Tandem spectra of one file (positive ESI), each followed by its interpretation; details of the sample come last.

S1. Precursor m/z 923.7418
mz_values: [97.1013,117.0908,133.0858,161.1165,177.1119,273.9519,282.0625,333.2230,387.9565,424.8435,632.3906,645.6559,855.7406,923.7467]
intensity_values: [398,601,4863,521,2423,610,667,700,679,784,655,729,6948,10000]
assignment: ["C7H13+","C6H13O2+",null,"C8H17O3+",null,null,null,null,null,null,null,"C44H85O2+","C55H99O6+ (C2H5K lost)","C57H104KO6+ (precursor)"]
Annotation: Tentative composition C57H104KO6+. The spectrum may be mixed. Observed at 13.0 min. CE 35.

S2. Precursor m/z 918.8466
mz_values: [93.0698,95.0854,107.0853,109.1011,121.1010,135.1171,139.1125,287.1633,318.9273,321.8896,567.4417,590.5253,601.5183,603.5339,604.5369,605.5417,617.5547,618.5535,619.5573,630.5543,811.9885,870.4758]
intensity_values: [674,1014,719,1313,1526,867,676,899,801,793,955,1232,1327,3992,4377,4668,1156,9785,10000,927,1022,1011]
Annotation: Ion formula C58H112NO6+; adduct and structure open. Observed at 13.0 min. CE 35.

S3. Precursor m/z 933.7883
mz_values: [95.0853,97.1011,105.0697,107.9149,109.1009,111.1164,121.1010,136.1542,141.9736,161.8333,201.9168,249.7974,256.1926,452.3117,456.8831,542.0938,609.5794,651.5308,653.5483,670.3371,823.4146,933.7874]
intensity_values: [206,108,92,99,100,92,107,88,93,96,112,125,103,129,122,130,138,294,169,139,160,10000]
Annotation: Tentative composition C61H105O6+. This scan alone may not settle the call. The spectrum may be mixed. Observed at 13.0 min. CE 35.

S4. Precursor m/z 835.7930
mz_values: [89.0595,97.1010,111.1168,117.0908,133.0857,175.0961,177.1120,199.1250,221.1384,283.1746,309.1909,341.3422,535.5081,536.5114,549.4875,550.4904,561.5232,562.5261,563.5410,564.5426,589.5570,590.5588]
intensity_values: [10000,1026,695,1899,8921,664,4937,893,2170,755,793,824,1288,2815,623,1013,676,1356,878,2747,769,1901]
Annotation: Tentative composition C53H104NO5+. The spectrum may be mixed. Observed at 13.1 min. CE 35.

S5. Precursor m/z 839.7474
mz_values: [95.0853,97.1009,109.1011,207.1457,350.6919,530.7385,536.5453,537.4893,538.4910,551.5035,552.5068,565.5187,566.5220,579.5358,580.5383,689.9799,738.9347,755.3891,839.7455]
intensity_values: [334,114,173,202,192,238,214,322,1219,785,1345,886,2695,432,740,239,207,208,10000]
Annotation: Tentative composition C53H100NaO5+. This ion alone may not settle the call. Observed at 13.1 min. CE 35.

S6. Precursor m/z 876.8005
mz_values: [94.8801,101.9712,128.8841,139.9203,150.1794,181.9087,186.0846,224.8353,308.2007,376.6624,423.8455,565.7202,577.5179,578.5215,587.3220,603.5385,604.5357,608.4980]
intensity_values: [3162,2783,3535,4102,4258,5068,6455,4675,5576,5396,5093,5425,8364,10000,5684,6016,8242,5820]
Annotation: Ion formula C55H106NO6+; adduct and structure open. Some main peaks are unassigned, so the spectrum may be mixed. Observed at 13.2 min. CE 35.

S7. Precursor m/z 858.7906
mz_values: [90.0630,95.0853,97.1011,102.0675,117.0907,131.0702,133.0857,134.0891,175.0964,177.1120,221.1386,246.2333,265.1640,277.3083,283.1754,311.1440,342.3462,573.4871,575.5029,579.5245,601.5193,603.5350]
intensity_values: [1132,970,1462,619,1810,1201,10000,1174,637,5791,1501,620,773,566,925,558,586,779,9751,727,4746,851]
assignment: [null,"C7H11+","C7H13+",null,"C6H13O2+","C6H11O3+",null,null,"C8H15O4+",null,null,null,null,null,null,null,null,"C37H65O4+","C37H67O4+",null,"C39H69O4+","C39H71O4+"]
Annotation: Tentative composition C55H104NO5+. Observed at 13.0 min. CE 35.

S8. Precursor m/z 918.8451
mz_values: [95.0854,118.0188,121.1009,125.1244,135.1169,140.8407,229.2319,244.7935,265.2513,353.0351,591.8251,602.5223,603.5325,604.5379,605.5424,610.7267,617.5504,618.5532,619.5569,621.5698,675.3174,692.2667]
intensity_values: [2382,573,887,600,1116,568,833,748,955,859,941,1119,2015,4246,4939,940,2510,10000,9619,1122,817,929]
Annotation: Ion formula C58H112NO6+; adduct and structure open. Observed at 13.2 min. CE 35.

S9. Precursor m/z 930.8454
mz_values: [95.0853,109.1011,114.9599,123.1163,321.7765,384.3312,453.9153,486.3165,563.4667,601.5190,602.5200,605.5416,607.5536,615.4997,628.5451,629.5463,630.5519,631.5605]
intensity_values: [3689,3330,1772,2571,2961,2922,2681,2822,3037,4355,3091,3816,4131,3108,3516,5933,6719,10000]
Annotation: Ion formula C59H112NO6+; adduct and structure open. Observed at 13.1 min. CE 35.

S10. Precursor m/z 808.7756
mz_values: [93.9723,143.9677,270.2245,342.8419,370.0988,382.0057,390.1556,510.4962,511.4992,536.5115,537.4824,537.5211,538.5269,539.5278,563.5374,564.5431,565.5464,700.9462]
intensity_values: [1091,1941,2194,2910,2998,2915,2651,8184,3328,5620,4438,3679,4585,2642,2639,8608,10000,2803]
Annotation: Ion formula C51H102NO5+; adduct and structure open. Observed at 13.2 min. CE 35.

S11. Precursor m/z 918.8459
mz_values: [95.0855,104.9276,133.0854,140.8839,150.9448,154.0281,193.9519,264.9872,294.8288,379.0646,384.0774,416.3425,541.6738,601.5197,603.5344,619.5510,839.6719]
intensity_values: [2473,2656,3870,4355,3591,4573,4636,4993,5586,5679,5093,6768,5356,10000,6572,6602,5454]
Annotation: Tentative composition C58H112NO6+. Observed at 13.0 min. CE 35.

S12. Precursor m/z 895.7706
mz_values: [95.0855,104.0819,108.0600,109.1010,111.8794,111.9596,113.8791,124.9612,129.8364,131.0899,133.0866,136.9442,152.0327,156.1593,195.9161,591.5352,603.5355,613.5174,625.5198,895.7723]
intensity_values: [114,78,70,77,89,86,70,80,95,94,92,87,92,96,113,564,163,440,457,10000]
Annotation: Ion formula C56H104NaO6+; adduct and structure open. This ion alone may not settle the call. The spectrum may be mixed. Observed at 13.0 min. CE 35.

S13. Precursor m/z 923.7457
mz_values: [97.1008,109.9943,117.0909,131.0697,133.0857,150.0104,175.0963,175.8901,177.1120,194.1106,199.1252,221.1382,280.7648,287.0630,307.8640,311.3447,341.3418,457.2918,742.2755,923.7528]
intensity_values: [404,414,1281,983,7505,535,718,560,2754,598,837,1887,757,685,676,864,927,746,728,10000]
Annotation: Low-mass fragments fit 117.0909 C6H13O2+, 97.1008 C7H13+. The spectrum may be mixed. Observed at 13.0 min. CE 35.

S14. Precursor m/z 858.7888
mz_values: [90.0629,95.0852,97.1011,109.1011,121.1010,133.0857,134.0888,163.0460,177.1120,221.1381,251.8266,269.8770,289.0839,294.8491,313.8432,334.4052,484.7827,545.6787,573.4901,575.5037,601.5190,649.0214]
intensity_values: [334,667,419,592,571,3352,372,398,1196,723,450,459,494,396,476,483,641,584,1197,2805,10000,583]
assignment: [null,"C7H11+","C7H13+","C8H13+",null,null,null,null,null,null,null,null,null,null,null,null,null,null,null,"C37H67O4+","C39H69O4+",null]
Annotation: Tentative composition C55H104NO5+. The spectrum may be mixed. Observed at 13.1 min. CE 35.

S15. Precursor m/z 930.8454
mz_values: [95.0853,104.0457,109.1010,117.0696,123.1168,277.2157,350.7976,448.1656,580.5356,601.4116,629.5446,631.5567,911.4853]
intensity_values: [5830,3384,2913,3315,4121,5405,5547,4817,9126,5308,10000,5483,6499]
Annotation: Tentative composition C59H112NO6+. Observed at 13.1 min. CE 35.

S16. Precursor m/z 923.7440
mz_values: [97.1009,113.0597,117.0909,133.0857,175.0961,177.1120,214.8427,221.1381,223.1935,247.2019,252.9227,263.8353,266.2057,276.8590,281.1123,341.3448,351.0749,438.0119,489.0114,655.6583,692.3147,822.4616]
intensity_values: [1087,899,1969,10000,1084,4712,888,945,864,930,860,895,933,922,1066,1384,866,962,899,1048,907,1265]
assignment: ["C7H13+","C6H9O2+","C6H13O2+",null,"C8H15O4+",null,null,null,null,null,null,null,null,null,null,null,null,null,null,"C42H87O4+",null,null]
Annotation: Tentative composition C57H104KO6+. Observed at 13.1 min. CE 35.

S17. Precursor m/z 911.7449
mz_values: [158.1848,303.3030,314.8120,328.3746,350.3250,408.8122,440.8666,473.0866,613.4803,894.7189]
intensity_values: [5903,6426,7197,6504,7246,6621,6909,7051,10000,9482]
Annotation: Ion formula C56H104KO6+; adduct and structure open. This ion alone may not settle the call. Some main peaks are unassigned, so the spectrum may be mixed. Observed at 13.2 min. CE 35.

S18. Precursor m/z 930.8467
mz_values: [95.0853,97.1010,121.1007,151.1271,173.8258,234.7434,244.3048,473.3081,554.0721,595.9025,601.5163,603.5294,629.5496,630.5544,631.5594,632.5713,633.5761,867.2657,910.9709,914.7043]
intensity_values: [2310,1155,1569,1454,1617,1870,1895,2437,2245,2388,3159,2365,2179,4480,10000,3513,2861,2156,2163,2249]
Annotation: Ion formula C59H112NO6+; adduct and structure open. Observed at 13.0 min. CE 35.

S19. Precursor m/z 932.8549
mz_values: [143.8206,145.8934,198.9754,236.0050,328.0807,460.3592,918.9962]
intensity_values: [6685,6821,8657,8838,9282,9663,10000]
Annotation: Tentative composition C59H112NO6+. What was isolated is the M+2 isotope of that ion. Observed at 13.1 min. CE 35.

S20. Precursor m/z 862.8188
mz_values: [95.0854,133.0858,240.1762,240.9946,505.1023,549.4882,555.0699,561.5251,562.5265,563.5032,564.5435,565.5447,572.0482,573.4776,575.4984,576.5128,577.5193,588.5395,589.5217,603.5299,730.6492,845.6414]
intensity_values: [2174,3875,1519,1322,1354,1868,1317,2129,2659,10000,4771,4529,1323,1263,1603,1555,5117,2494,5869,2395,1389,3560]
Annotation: Tentative composition C55H108NO5+. This scan alone may not settle the call. Observed at 13.2 min. CE 35.

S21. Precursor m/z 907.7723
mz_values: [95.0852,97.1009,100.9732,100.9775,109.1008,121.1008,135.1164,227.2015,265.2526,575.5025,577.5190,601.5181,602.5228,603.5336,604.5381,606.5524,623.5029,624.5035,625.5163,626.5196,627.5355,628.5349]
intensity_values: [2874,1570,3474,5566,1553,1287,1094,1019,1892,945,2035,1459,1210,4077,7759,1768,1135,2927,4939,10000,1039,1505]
assignment: ["C7H11+","C7H13+",null,null,"C8H13+",null,null,null,"C18H33O+",null,"C37H69O4+",null,null,null,null,null,null,null,null,null,"C41H71O4+",null]
Annotation: Tentative composition C57H104NaO6+. Confidence 0.90. Observed at 13.0 min. CE 35.

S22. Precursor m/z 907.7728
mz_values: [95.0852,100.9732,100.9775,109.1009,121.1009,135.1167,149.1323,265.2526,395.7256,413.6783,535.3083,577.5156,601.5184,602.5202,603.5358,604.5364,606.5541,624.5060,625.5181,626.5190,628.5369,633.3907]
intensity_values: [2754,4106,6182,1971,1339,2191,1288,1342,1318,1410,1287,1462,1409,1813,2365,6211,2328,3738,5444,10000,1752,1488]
assignment: ["C7H11+",null,null,"C8H13+",null,null,"C11H17+","C18H33O+",null,null,null,null,null,null,"C39H71O4+",null,null,"C39H69NaO4+•",null,null,null,null]
Annotation: Tentative composition C57H104NaO6+. Confidence 0.90. Observed at 13.0 min. CE 35.

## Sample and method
Organism or sample type: Homo sapiens
Instrument: Obitrap ID-X Tribrid
Study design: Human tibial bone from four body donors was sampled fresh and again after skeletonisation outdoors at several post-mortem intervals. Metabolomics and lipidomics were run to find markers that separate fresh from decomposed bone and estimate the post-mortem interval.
Time: 872 days post-mortem
Decomposition stage: Skeletonised
Material: tibial bone
Method: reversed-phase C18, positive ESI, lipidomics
Clinical group: deceased body donor
Title: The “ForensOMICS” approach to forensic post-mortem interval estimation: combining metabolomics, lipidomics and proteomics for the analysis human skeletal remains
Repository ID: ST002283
